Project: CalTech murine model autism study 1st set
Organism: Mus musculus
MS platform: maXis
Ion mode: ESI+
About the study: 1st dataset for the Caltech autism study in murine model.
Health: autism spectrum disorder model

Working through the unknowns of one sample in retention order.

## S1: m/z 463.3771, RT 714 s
463.3781 100 <precursor>
139.0752 25 <C8H11O2+>
127.0744 18 <C7H11O2+>
445.3679 15 <C29H49O3+ loss of H2O>
417.3741 9
319.2953 5
85.1009 4 <C6H13+>
177.0913 3 <C11H13O2+>
446.3703 3
140.0783 3
301.2903 3
123.0813 3
99.1159 3 <C7H15+>
109.0994 3
347.3279 3
137.0607 3
149.0581 2
83.0848 2 <C6H11+>
375.3501 2
373.3026 2
125.0612 2
461.3667 2
135.0827 2
81.0696 2 <C6H9+>
167.0709 2
97.0982 1
221.1485 1
305.2155 1
187.1102 1
215.0630 1
273.1545 1
348.3347 1
419.3733 1
461.1333 1
111.1146 1
418.3780 1
Ion formula C29H51O4+; adduct and structure open. A better scan would help confirm this.

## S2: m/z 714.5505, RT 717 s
262.2529 100 <C18H32N+>
696.5372 67 <C40H74NO8+ loss of H2O>
697.5468 38 <C40H75NO8+•>
534.4865 36 <C34H64NO3+ loss of C6H12O6>
516.4841 26
263.2550 18
535.4888 16
250.2546 13
272.2564 12 <C16H34NO2+>
280.2658 11
184.0735 11
698.5437 10
577.5117 10
504.4765 9 <C33H62NO2+>
281.2645 9
264.2679 7 <C18H34N+>
553.4929 6
135.1156 6 <C10H15+>
308.2940 6 <C20H38NO+>
518.4983 6
712.5397 6
674.5106 5
81.0701 5 <C6H9+>
712.5753 5
714.5601 5
99.0798 4 <C6H11O+>
119.0834 4
518.4692 4 <C37H60N+ loss of C3H16O9>
695.4637 4
505.4782 4
519.4974 4
517.4810 4
245.2284 4
377.2601 4
176.7916 4
340.3045 4
A weak lead: HexCer 34:2;O3, C40H75NO9, [M+H]+.

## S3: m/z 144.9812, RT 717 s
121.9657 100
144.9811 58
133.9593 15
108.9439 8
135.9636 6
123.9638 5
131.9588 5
Likely inorganic or metal-containing ion.

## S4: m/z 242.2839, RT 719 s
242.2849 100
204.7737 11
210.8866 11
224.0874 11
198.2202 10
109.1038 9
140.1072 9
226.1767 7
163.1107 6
Ion formula C16H36N+; adduct and structure open.

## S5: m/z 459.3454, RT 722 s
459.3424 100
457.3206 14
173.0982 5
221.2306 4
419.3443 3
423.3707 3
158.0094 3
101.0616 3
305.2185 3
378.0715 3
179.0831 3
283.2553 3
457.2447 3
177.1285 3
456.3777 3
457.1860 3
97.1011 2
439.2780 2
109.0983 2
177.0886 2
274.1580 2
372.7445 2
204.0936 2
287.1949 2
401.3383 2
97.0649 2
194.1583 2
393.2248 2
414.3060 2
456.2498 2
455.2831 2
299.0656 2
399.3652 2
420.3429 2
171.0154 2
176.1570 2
Fragments with one fitting formula: 97.1011 C7H13+, 97.0649 C6H9O+.

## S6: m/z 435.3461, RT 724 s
435.3465 100 <precursor>
153.0535 29 <C8H9O3+>
309.2036 24 <C18H29O4+ loss of C9H18>
323.2212 21 <C19H31O4+ loss of C8H16>
365.2697 21
417.3340 19 <C27H45O3+ loss of H2O>
351.2514 16 <C21H35O4+ loss of C6H12>
337.2355 15 <C20H33O4+ loss of C7H14>
295.1910 15
281.1732 12 <C16H25O4+ loss of C11H22>
379.2825 11 <C23H39O4+ loss of C4H8>
253.1418 11 <C14H21O4+ loss of C13H26>
239.1261 11 <C13H19O4+ loss of C14H28>
418.3398 10
267.1604 10
209.1168 9 <C12H17O3+>
225.1109 7 <C12H17O4+>
83.0844 6 <C6H11+>
125.0600 6 <C7H9O2+>
305.2133 6
235.1388 6
291.1934 6 <C18H27O3+ loss of C9H20O>
85.0995 5
207.1351 5
235.1735 5
179.1081 5
249.1490 5
221.1152 5
282.1750 5
151.0776 5
319.2267 5 <C20H31O3+ loss of C7H16O>
263.1628 5 <C16H23O3+ loss of C11H24O>
165.0883 5
141.0551 5 <C7H9O3+>
207.1016 4 <C12H15O3+>
97.1012 4 <C7H13+>
Best ion formula, uncertain: C27H47O4+.

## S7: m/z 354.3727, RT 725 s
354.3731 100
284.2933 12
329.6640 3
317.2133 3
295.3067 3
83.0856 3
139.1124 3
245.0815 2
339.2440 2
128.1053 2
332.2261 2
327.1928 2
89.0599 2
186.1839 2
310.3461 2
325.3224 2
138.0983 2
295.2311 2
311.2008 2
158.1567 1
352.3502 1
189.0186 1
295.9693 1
Best ion formula, uncertain: C23H48NO+.

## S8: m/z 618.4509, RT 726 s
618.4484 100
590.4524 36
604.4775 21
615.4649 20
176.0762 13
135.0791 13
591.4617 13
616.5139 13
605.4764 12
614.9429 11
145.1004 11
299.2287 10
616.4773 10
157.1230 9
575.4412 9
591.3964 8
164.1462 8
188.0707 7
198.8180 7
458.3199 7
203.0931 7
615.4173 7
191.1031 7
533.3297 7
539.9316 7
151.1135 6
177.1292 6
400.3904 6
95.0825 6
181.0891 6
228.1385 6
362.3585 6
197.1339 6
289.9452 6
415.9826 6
Best ion formula, uncertain: C40H60NO4+. A better scan would help confirm this.

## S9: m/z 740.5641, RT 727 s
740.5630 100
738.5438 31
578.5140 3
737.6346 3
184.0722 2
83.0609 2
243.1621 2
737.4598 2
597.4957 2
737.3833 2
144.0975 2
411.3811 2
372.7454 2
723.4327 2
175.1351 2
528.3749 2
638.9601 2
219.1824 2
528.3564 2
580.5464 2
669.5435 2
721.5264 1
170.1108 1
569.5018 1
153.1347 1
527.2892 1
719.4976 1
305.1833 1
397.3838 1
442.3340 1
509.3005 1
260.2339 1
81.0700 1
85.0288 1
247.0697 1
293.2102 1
Best ion formula, uncertain: C40H79NNaO9+. Another ion of the same compound would help confirm this.

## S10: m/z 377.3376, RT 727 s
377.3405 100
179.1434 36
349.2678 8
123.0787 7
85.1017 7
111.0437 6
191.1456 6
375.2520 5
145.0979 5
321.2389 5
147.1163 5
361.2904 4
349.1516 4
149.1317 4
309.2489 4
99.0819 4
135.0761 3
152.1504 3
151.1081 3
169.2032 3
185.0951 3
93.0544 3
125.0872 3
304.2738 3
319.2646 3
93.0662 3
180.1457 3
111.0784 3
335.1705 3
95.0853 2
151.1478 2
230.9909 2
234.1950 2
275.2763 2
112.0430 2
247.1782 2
Fragments with one fitting formula: 151.1478 C11H19+, 149.1317 C11H17+, 147.1163 C11H15+, 111.0437 C6H7O2+, 95.0853 C7H11+, 93.0544 C3H9O3+, 85.1017 C6H13+.

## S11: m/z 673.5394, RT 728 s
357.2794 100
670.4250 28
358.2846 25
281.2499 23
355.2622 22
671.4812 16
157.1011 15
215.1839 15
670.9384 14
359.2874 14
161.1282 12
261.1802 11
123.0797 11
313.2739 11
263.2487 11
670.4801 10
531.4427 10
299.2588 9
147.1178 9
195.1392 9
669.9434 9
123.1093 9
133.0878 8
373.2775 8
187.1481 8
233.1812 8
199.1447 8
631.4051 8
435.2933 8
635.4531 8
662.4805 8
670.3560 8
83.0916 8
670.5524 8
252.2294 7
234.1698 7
[M+H]+ of C42H72O6; probably CCCCCCCCC=CCCCCCCCC(=O)OC1CCC2(C)C(C1)CC(O)C1C2CC(O)C2(C)C(C(C)CCC(=O)O)CCC12 or a near isomer.

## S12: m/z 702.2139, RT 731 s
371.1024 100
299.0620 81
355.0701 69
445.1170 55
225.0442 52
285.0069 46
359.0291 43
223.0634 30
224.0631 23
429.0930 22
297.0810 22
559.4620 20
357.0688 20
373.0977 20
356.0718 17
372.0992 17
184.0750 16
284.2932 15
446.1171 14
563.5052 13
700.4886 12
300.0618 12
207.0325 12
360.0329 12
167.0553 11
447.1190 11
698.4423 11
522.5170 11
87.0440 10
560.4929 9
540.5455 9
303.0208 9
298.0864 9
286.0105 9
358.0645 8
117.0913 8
Likely siloxane background ion.

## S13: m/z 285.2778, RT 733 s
285.2787 100 <precursor>
257.2475 63 <C16H33O2+ loss of C2H4>
258.2479 19
275.2591 16
85.1001 15 <C6H13+>
89.0592 11
219.2075 7
135.1163 6 <C10H15+ loss of C8H22O2>
103.0745 6 <C5H11O2+ loss of C13H26>
99.1167 5 <C7H15+ loss of C11H22O2>
220.8756 4
243.8918 4
239.2273 4
139.1103 4 <C9H15O+ loss of C9H22O>
256.8925 4
149.1323 4 <C11H17+ loss of C7H20O2>
262.8851 4
261.8911 4
215.8990 4
233.8990 4
220.2087 3
263.8900 3
115.0748 3 <C6H11O2+ loss of C12H26>
143.1033 3
75.0429 3 <C3H7O2+>
159.1378 3 <C9H19O2+ loss of C9H18>
81.0716 3
228.8921 3
241.2731 3
268.2293 3
277.2564 3
79.0523 3
177.1686 3
259.2581 3
163.1460 2
191.1748 2
[M+H]+ of C18H36O2; a weak lead is ethyl hexadecanoate, CCCCCCCCCCCCCCCC(=O)OCC or something close to it. Likely class: Fatty Acyls.
Candidates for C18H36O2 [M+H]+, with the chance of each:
  ethyl hexadecanoate, CCCCCCCCCCCCCCCC(=O)OCC 58%
  stearic acid, CCCCCCCCCCCCCCCCCC(=O)O 13%
  something else 29%

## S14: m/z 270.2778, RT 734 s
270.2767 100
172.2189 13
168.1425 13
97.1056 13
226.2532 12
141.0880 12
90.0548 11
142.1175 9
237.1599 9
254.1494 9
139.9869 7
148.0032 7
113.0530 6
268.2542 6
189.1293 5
Best ion formula, uncertain: C17H36NO+. A better scan would help confirm this.

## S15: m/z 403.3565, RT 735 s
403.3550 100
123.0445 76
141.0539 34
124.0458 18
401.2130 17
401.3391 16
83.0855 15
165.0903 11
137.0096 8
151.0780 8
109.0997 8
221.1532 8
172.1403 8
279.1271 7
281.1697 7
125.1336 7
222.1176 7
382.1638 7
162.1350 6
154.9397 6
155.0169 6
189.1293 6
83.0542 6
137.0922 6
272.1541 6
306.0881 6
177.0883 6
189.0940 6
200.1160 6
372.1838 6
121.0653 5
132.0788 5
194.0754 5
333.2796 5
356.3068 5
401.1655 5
Ion formula C27H47O2+; adduct and structure open.

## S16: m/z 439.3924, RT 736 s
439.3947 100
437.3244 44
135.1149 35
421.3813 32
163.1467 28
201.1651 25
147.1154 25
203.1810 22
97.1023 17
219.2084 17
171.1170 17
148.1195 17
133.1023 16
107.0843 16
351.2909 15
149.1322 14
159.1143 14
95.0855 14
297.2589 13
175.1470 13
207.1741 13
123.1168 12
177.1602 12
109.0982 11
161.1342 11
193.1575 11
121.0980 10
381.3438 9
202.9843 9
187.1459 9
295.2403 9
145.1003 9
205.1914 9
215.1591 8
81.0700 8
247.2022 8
Ion formula C31H51O+; adduct and structure open.
